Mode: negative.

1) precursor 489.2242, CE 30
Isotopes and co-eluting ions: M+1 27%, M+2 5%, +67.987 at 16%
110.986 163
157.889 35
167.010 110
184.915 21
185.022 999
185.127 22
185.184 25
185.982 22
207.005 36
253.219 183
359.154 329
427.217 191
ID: Ion C21H39NaO9P-, likely [M-H+HCOONa]- of C20H39O7P; structure open. This ion alone may not settle the call. tR 8.0 min.

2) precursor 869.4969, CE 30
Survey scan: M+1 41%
167.011 25
185.022 278
253.217 112 C16H29O2-
279.233 438 C18H31O2-
421.237 601
421.360 26
447.252 999
447.372 35
ID: Best ion formula, uncertain: C43H79ClO13P-. This ion alone may not settle the call. tR 8.1 min.

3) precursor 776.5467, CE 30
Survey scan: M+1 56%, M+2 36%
560.501 435
740.569 999 C42H78NO9-
ID: Tentatively the lipid HexCer 36:2;O3 (C42H79NO9, [M+Cl]-). tR 8.4 min.

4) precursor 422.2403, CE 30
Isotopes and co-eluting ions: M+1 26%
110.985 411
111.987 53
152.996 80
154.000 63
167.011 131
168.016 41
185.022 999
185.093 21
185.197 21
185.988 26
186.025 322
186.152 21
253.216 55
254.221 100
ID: Ion C20H38O7P-, likely [M-H]- of C20H39O7P; structure open. Likely class: Glycerophospholipids. What was isolated is the M+1 isotope of that ion. tR 8.2 min.

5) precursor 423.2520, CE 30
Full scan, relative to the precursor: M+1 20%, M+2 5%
185.022 25
255.233 999 C16H31O2-
255.320 20
ID: Tentatively CCCCCCCCCCCCCCCC(=O)OCC(O)COP(=O)(O)OC or a related isomer (C20H41O7P, [M-H]-). Likely class: Glycerophospholipids. tR 8.3 min.
Possible structures for C20H41O7P [M-H]- (probability): CCCCCCCCCCCCCCCC(=O)OCC(O)COP(=O)(O)OC 0.54; CCCCCCCCCCCCCCCC(=O)OC(CO)COP(=O)(O)OC (in silico) 0.04; (2-methoxy-3-phosphonooxypropyl) hexadecanoate, CCCCCCCCCCCCCCCC(=O)OCC(COP(=O)(O)O)OC 0.04; something else 0.38

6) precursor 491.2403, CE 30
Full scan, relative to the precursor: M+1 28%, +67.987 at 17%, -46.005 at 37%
255.233 999 C16H31O2-
255.628 41
ID: Ion formula C21H41NaO9P-; adduct and structure open. Likely class: Glycerophospholipids. This ion alone may not settle the call. tR 8.4 min.

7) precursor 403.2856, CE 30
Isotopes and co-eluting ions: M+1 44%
117.034 999 C8H5O-
117.351 44
161.024 72 C9H5O3-
403.284 294 C25H39O4- precursor
ID: Ion C25H39O4-, likely [M-H]- of C25H40O4; structure open. Likely class: Benzene and substituted derivatives. tR 8.2 min.
Possible structures for C25H40O4 [M-H]- (probability): bis(2-ethylhexyl) 2-phenylpropanedioate, CCCCC(CC)COC(=O)C(C(=O)OCC(CC)CCCC)c1ccccc1 0.16; hexadecyl 3-(3,4-dihydroxyphenyl)prop-2-enoate, CCCCCCCCCCCCCCCCOC(=O)C=Cc1ccc(O)c(O)c1 0.11; bis(2-ethylhexyl) cyclohepta-1,3,6-triene-1,2-dicarboxylate, CCCCC(CC)COC(=O)C1=C(C(=O)OCC(CC)CCCC)C=CCC=C1 0.04; something else 0.69

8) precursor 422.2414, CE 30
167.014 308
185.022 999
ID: Best ion formula, uncertain: C20H38O7P-. What was isolated is the M+1 isotope of that ion. tR 8.4 min.

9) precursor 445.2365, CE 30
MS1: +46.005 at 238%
156.947 221
277.216 999 C18H29O2-
361.152 724
ID: Ion C22H38O7P-, likely [M-H]- of C22H39O7P; structure open. Likely class: Glycerophospholipids. A better scan would help confirm this. tR 8.3 min.
Possible structures for C22H39O7P [M-H]- (probability): CCC=CCC=CCC=CCCCCCCCC(=O)OCC(O)COP(=O)(O)OC (in silico) 0.12; CCC=CCC=CCC=CCCCCCCCC(=O)OC(CO)COP(=O)(O)OC (in silico) 0.04; something else 0.84

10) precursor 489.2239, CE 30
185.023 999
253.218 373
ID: Best ion formula, uncertain: C21H39NaO9P-. This ion alone may not settle the call. tR 8.4 min.

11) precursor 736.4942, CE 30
152.995 299 C3H6O5P-
277.214 733
279.232 999 C18H31O2-
690.482 222
736.490 604 C41H71NO8P- precursor
ID: Ion C41H71NO8P-, likely [M-H]- of C41H72NO8P; structure open. Likely class: Glycerophospholipids. A better scan would help confirm this. tR 8.5 min.

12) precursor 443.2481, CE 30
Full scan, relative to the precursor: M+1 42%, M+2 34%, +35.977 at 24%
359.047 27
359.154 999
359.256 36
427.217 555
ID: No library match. Ranked ion formulas (unconfirmed): C23H39O6S- (score 0.85, explains 78%). Top candidate: [M-H]- of C23H40O6S. Assuming C23H39O6S-: peaks explained: 427.217 C22H35O6S-, 359.154 C17H27O6S-. tR 8.1 min.

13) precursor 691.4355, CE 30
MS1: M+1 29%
152.996 491 C3H6O5P-
277.218 999 C18H29O2-
413.210 398 C21H34O6P-
ID: Ion formula C39H64O8P-; adduct and structure open. tR 8.4 min.

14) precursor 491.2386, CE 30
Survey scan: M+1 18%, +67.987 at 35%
185.023 51
255.232 999 C16H31O2-
ID: Best ion formula, uncertain: C21H41NaO9P-. This ion alone may not settle the call. tR 8.3 min.

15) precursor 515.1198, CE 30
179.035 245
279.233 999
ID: Best ion formula, uncertain: C25H23O12-. A better scan would help confirm this. Some main peaks are unassigned, so the spectrum may be mixed. The spectrum may be mixed. tR 8.4 min.

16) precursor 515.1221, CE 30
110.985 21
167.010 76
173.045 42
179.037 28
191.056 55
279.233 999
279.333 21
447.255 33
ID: Ion formula C25H23O12-; adduct and structure open. A better scan would help confirm this. Some main peaks are unassigned, so the spectrum may be mixed. The spectrum may be mixed. tR 8.2 min.

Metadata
Organism or sample type: Ipomoea batatas
Mass spectrometer: Shimadzu LCMS-9030
Preparation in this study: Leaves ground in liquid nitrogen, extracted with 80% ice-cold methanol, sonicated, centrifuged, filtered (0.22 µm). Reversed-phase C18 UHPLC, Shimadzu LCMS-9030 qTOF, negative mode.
Sample: strain: Jane; extract: 80% methanol; method: reversed-phase C18, negative mode, Shimadzu LCMS-9030 qTOF; material: leaves; chromatography: Reversed phase; Shim pack Velox C18 (100 x 2.1 mm, 2.7 um)
Dataset: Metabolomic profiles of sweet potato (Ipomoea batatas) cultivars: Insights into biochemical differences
